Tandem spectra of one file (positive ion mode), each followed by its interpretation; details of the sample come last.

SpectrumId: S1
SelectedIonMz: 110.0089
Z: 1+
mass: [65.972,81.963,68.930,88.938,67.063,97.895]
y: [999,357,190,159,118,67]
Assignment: Likely inorganic or metal-containing ion. A better scan would help confirm this. Confidence 0.78. Observed at 290 s. CE 35.

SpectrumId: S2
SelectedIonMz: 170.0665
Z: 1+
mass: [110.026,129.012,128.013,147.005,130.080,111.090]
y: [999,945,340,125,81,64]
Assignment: Reads as magnesium adduct ion (MgC7H11N2Na+). A better scan would help confirm this. Confidence 0.72. Observed at 291 s. CE 35.

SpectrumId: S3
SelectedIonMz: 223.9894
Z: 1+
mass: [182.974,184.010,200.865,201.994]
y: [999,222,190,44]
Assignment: Likely inorganic or metal-containing ion. Confidence 0.80. Observed at 291 s. CE 35.

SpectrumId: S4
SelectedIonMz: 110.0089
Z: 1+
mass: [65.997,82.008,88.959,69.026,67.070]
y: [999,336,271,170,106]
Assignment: Likely inorganic or metal-containing ion. A better scan would help confirm this. Confidence 0.77. Observed at 292 s. CE 35.

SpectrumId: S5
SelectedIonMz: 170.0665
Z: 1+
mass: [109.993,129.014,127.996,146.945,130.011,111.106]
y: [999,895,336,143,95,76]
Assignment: Reads as magnesium adduct ion (MgC7H11N2Na+). A better scan would help confirm this. Confidence 0.72. Observed at 292 s. CE 35.

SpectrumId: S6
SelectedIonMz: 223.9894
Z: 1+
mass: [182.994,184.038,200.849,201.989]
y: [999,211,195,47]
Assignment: Likely inorganic or metal-containing ion. A better scan would help confirm this. Confidence 0.78. Observed at 292 s. CE 35.

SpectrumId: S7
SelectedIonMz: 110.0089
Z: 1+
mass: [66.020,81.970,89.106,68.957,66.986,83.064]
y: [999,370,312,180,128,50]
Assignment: Likely inorganic or metal-containing ion. A better scan would help confirm this. Confidence 0.78. Observed at 293 s. CE 35.

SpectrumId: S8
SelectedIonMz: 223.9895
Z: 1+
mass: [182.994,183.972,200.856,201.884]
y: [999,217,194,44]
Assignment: Likely inorganic or metal-containing ion. A better scan would help confirm this. Confidence 0.78. Observed at 294 s. CE 35.

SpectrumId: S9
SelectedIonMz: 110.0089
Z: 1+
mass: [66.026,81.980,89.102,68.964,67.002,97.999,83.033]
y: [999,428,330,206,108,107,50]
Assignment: Likely inorganic or metal-containing ion. A better scan would help confirm this. Confidence 0.77. Observed at 295 s. CE 35.

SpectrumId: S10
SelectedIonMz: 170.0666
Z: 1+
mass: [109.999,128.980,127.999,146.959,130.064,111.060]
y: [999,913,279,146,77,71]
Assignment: Reads as magnesium adduct ion (MgC7H11N2Na+). A better scan would help confirm this. Confidence 0.72. Observed at 295 s. CE 35.

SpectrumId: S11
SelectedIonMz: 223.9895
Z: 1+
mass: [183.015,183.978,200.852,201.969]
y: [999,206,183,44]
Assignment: Likely inorganic or metal-containing ion. A better scan would help confirm this. Confidence 0.78. Observed at 295 s. CE 35.

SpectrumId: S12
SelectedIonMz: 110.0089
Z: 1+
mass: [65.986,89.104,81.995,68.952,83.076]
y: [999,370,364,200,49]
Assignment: Likely inorganic or metal-containing ion. A better scan would help confirm this. Confidence 0.78. Observed at 296 s. CE 35.

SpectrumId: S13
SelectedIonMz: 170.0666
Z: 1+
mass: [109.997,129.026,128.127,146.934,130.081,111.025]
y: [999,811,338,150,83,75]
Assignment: Reads as magnesium adduct ion (MgC7H11N2Na+). A better scan would help confirm this. Confidence 0.72. Observed at 296 s. CE 35.

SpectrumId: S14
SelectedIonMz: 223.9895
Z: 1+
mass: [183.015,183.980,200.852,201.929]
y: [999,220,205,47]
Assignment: Likely inorganic or metal-containing ion. A better scan would help confirm this. Confidence 0.78. Observed at 297 s. CE 35.

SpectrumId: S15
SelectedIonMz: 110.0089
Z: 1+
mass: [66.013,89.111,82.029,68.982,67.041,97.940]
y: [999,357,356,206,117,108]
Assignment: Likely inorganic or metal-containing ion. A better scan would help confirm this. Confidence 0.77. Observed at 298 s. CE 35.

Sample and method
Listed for the study as a whole: Jatropha curcas, blank sample
MS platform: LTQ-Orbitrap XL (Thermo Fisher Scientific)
Run details: organism: Jatropha curcas; isolate: KDRI2022_SE15_JC0002; tissue: fruit; dev stage: stage 2
Data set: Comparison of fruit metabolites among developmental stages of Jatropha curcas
